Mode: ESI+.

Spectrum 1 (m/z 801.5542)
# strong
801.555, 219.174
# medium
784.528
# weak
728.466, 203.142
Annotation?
[M+NH4]+ of C48H69N3O6; best candidate, uncertain: Irganox 3114, CC(C)(C)c1cc(Cn2c(=O)n(Cc3cc(C(C)(C)C)c(O)c(C(C)(C)C)c3)c(=O)n(Cc3cc(C(C)(C)C)c(O)c(C(C)(C)C)c3)c2=O)cc(C(C)(C)C)c1O. Class: Benzene and substituted derivatives. It comes off at 346 s.
Assigned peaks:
- 219.174 C15H23O+
- 784.528 C48H70N3O6+ (NH3 lost)
- 801.555 C48H73N4O6+ (precursor)
Chance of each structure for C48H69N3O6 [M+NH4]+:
- Irganox 3114, CC(C)(C)c1cc(Cn2c(=O)n(Cc3cc(C(C)(C)C)c(O)c(C(C)(C)C)c3)c(=O)n(Cc3cc(C(C)(C)C)c(O)c(C(C)(C)C)c3)c2=O)cc(C(C)(C)C)c1O: 0.65
- other: 0.35

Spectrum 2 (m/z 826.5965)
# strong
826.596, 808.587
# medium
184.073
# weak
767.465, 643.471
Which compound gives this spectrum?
C46H85NO9P+; most likely C46H84NO9P as [M+H]+. No structure assigned. Class: Glycerophospholipids. This scan alone may not settle the call. It comes off at 347 s.
Assigned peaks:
- 184.073 C5H15NO4P+
- 808.587 C46H83NO8P+ (H2O lost)
- 826.596 C46H85NO9P+ (precursor)

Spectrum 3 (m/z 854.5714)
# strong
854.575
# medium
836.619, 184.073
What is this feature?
Tentative composition C50H81NO8P+. It comes off at 347 s.

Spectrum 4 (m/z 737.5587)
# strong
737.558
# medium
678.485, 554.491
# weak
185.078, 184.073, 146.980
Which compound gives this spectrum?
C40H79N2NaO6P+; most likely C40H79N2O6P as [M+Na]+. No structure assigned. It comes off at 352 s.
Assigned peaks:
- 678.485 C37H70NNaO6P+ (C3H9N lost)
- 737.558 C40H79N2NaO6P+ (precursor)

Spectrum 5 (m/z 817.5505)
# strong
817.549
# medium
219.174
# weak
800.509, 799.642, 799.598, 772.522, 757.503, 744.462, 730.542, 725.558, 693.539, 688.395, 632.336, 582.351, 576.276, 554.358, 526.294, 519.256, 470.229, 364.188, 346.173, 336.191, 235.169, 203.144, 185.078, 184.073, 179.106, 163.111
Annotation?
Tentative composition C48H73N4O7+. It comes off at 352 s.
Assigned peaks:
- 163.111 C11H15O+
- 179.106 C11H15O2+
- 219.174 C15H23O+
- 235.169 C15H23O2+
- 336.191 C17H26N3O4+
- 632.336 C36H46N3O7+
- 688.395 C40H54N3O7+
- 744.462 C44H62N3O7+ (C4H11N lost)
- 772.522 C47H70N3O6+ (CH3NO lost)
- 817.549 C48H73N4O7+ (precursor)

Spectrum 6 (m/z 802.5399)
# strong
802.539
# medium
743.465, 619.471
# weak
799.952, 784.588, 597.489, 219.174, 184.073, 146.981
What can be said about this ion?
Probably PC 36:5, C44H78NO8P, as [M+Na]+. It comes off at 362 s.
Assigned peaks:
- 146.981 C2H5NaO4P+
- 219.174 C15H23O+
- 743.465 C41H69NaO8P+ (C3H9N lost)
- 802.539 C44H78NNaO8P+ (precursor)

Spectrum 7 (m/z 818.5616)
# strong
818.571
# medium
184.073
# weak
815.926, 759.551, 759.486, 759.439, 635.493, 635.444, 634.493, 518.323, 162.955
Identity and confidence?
Tentative composition C45H80NNaO8P+. What was isolated is the M+2 isotope of that ion. It comes off at 365 s.

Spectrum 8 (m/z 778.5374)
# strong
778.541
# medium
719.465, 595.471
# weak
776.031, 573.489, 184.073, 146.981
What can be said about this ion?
Tentative composition C42H78NNaO8P+. Class: Glycerophospholipids. It comes off at 367 s.
Assigned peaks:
- 146.981 C2H5NaO4P+
- 719.465 C39H69NaO8P+ (C3H9N lost)
- 778.541 C42H78NNaO8P+ (precursor)

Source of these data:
Run type: pooled QC
Study: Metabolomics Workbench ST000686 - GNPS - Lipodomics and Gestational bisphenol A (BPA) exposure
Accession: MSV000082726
